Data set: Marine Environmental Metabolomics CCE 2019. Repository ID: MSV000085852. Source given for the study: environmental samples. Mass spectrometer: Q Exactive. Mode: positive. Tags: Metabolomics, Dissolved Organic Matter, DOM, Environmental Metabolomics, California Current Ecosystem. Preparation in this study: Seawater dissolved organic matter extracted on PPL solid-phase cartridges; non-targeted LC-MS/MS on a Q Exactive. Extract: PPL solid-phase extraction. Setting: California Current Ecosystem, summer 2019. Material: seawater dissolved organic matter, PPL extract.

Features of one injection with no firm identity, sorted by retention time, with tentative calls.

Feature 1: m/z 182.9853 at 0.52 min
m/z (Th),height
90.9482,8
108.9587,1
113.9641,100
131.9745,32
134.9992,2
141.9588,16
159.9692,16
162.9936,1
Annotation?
Reads as inorganic or metal-containing ion. (p = 0.80)

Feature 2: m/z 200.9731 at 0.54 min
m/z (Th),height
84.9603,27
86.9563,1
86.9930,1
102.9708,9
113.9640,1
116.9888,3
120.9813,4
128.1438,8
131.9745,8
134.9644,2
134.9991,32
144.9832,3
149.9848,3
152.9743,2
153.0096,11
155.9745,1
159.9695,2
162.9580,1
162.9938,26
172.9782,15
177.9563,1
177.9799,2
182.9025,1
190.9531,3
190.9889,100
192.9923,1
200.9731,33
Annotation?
Reads as calcium adduct ion (CaC8H3NO3+). (p = 0.93)

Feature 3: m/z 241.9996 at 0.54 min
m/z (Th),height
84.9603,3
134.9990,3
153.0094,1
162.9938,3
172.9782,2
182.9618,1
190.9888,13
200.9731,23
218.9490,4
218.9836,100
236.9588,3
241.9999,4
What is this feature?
Reads as inorganic or metal-containing ion. (p = 0.80)

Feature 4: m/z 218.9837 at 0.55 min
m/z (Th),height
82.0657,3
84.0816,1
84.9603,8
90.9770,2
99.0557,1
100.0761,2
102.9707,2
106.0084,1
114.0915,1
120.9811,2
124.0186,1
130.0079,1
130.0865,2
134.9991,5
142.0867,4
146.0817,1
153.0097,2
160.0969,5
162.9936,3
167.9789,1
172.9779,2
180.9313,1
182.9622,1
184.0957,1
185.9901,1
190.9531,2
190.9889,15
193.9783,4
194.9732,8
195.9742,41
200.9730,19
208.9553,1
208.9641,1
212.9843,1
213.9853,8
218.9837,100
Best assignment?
Reads as inorganic or metal-containing ion. (p = 0.80)

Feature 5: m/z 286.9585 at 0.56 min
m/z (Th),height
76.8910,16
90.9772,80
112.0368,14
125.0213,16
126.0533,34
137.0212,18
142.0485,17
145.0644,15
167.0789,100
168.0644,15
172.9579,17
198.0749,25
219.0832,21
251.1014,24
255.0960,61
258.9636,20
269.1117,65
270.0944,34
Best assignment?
Reads as inorganic or metal-containing ion. A better scan would help confirm this. (p = 0.78)

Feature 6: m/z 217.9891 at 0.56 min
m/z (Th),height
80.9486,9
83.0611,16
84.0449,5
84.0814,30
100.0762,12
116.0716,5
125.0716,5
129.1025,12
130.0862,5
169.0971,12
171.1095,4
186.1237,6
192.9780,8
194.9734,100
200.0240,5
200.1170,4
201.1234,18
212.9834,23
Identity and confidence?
Reads as inorganic or metal-containing ion. A better scan would help confirm this. (p = 0.78)

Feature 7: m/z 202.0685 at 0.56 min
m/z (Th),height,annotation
78.9977,5,
82.0269,2,
88.0875,1,
97.0081,21,
102.0136,1,
112.0373,13,C3H7NNaO2+ (C3H6O3 lost)
113.0213,15,C3H6NaO3+ (C3H7NO2 lost)
115.0869,2,
120.0240,9,
130.0082,25,
143.0317,92,C4H8NaO4+ (C2H5NO lost)
148.0187,21,
150.9818,1,
157.1081,1,
166.0476,1,
184.0581,6,C6H11NNaO4+ (H2O lost)
202.0687,100,C6H13NNaO5+ (precursor)
What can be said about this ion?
[M+Na]+ of C6H13NO5; best candidate, uncertain: Glucosamine, NC1C(O)OC(CO)C(O)C1O. Class: Organooxygen compounds. (p = 0.59).
Possible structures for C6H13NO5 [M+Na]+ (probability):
  Glucosamine, NC1C(O)OC(CO)C(O)C1O: 0.59
  2-amino-3,4,5,6-tetrahydroxyhexanal, NC(C=O)C(O)C(O)C(O)CO: 0.10
  none of these: 0.31

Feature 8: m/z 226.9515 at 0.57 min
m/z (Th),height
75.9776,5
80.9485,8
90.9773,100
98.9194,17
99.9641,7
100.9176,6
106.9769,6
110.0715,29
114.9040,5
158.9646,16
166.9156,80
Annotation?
Reads as inorganic or metal-containing ion. (p = 0.65)

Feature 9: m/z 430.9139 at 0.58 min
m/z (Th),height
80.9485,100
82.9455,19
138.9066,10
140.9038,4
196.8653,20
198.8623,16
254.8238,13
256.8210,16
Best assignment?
Reads as inorganic or metal-containing ion. (p = 0.80)

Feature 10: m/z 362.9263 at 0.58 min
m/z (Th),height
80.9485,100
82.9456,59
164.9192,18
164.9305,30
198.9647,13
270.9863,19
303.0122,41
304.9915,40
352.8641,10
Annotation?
Reads as inorganic or metal-containing ion. (p = 0.80)

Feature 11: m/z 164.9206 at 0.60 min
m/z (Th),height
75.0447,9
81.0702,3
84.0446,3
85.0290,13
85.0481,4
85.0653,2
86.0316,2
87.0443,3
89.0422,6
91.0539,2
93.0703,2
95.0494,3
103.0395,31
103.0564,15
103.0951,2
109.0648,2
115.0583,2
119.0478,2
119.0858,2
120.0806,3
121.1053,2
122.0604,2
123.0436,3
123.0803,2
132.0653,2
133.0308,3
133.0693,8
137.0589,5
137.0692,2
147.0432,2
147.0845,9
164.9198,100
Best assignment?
No annotation.

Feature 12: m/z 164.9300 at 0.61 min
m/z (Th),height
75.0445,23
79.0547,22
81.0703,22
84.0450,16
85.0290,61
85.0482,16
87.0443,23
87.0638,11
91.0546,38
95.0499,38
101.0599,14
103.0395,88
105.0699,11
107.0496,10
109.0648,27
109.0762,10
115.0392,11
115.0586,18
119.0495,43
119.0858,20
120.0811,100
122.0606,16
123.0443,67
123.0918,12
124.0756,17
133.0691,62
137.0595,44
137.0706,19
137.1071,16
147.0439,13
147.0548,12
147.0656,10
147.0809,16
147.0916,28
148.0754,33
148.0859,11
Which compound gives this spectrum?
No confident match or formula.

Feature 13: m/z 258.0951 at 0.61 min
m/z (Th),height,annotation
82.0657,1,C5H8N+ (C4H9NaO6 lost)
84.0450,1,C4H6NO+ (C5H11NaO5 lost)
84.0815,2,C5H10N+ (C4H7NaO6 lost)
86.0606,1,
86.0971,3,C5H12N+ (C4H5NaO6 lost)
98.0604,1,C5H8NO+ (C4H9NaO5 lost)
104.1075,24,C5H14NO+ (C4H3NaO5 lost)
110.0606,2,C6H8NO+ (C3H9NaO5 lost)
112.0761,1,
124.0757,1,C7H10NO+ (C2H7NaO5 lost)
125.0001,3,
129.1020,1,
130.0863,2,C6H12NO2+ (C3H5NaO4 lost)
136.0759,1,C8H10NO+ (CH7NaO5 lost)
138.0551,1,C7H8NO2+ (C2H9NaO4 lost)
140.0706,1,
142.0863,1,
148.0757,1,
152.0706,1,C8H10NO2+ (CH7NaO4 lost)
155.0638,1,
162.0916,1,
166.0864,1,C9H12NO2+ (H5NaO4 lost)
180.1018,2,
184.0734,2,
185.0931,1,
198.1122,3,
208.0960,1,
214.1403,1,
217.0688,3,C7H14NaO6+ (C2H3N lost)
222.1115,1,
226.0691,2,C8H13NNaO5+ (CH4O lost)
226.1056,1,
240.0851,3,C9H15NNaO5+ (H2O lost)
240.1197,3,
240.1573,2,
258.0949,100,C9H17NNaO6+ (precursor)
Which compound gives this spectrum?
Tentative composition C9H17NNaO6+. This ion alone may not settle the call. (p = 0.68)

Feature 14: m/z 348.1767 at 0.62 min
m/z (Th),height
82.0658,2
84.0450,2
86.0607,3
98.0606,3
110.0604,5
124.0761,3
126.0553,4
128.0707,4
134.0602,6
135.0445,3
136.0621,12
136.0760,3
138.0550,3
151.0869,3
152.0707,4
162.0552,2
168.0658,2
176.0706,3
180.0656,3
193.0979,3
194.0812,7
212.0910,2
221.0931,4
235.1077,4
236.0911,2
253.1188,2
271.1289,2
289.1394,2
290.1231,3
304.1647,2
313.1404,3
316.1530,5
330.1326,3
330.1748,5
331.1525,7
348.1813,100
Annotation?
Losses from the precursor: H2O + NH3 to 313.1404. Small ions: 168.0658 C8H10NO3+, 152.0707 C8H10NO2+, 151.0869 C8H11N2O+, 138.0550 C7H8NO2+, 136.0760 C8H10NO+, 136.0621 C5H6N5+, 134.0602 C8H8NO+, 128.0707 C6H10NO2+, 126.0553 C6H8NO2+, 124.0761 C7H10NO+, 110.0604 C6H8NO+, 98.0606 C5H8NO+, 86.0607 C4H8NO+, 84.0450 C4H6NO+, 82.0658 C5H8N+. Possible markers: 136.0760 (tyrosine immonium), 136.0621 (protonated adenine), 84.0450 (glutamate or glutamine fragment).

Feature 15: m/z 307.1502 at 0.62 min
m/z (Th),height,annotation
88.0764,12,C4H10NO+
98.0606,11,C5H8NO+
102.0919,16,C5H12NO+
110.0605,21,C6H8NO+ (C6H15NO6 lost)
111.0445,10,C6H7O2+ (C6H16N2O5 lost)
116.0710,14,C5H10NO2+ (C7H13NO5 lost)
124.0761,10,C7H10NO+ (C5H13NO6 lost)
126.0552,13,C6H8NO2+ (C6H15NO5 lost)
128.0710,11,C6H10NO2+ (C6H13NO5 lost)
130.0864,10,C6H12NO2+ (C6H11NO5 lost)
134.0603,14,C8H8NO+ (C4H15NO6 lost)
135.0444,9,C8H7O2+ (C4H16N2O5 lost)
138.0552,12,C7H8NO2+ (C5H15NO5 lost)
152.0707,15,C8H10NO2+ (C4H13NO5 lost)
180.0656,10,C9H10NO3+ (C3H13NO4 lost)
193.0976,14,C10H13N2O2+ (C2H10O5 lost)
194.0815,16,C10H12NO3+ (C2H11NO4 lost)
214.1075,11,C10H16NO4+ (C2H7NO3 lost)
229.0980,12,
231.1138,11,
235.1075,16,
239.1033,13,C11H15N2O4+ (CH8O3 lost)
243.1131,10,
245.1286,37,
247.1071,16,
253.1196,10,C12H17N2O4+ (3 H2O lost)
257.1141,13,C11H17N2O5+ (CH6O2 lost)
261.1240,23,
263.1397,21,
271.1073,13,
275.1018,16,C11H17NO7+•
275.1263,19,
275.1628,10,
289.0831,11,
289.1163,100,C12H19NO7+•
289.1496,16,
Which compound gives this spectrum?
Tentative composition C12H23N2O7+. This spectrum alone may not be enough to confirm it. (p = 0.68)

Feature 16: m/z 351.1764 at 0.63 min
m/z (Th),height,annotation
83.0498,22,C5H7O+
84.0451,24,C4H6NO+
85.0291,15,C4H5O2+
96.0450,19,C5H6NO+
98.0606,17,C5H8NO+
99.0443,14,C5H7O2+
110.0605,23,C6H8NO+
111.0444,20,C6H7O2+
124.0760,21,C7H10NO+
126.0552,30,C6H8NO2+
128.0709,15,C6H10NO2+
130.0866,19,C6H12NO2+
138.0554,23,C7H8NO2+
140.0711,16,C7H10NO2+
146.0813,20,C6H12NO3+
152.0706,18,C8H10NO2+ (C6H17NO6 lost)
168.0656,15,C8H10NO3+ (C6H17NO5 lost)
265.1184,18,C13H17N2O4+ (CH10O4 lost)
277.1185,15,
289.1198,16,
289.1562,27,
291.1353,28,
291.2061,17,
301.1165,16,C13H19NO7+•
301.1413,20,C13H21N2O6+ (CH6O2 lost)
302.1253,17,C13H20NO7+ (CH7NO lost)
305.1131,28,
305.1509,18,
307.1298,15,
307.1682,19,
315.1340,20,
319.1292,51,
319.1623,27,
333.1082,51,
333.1462,100,
334.1357,22,
Annotation?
Tentative composition C14H27N2O8+. This ion alone may not settle the call. (p = 0.82)
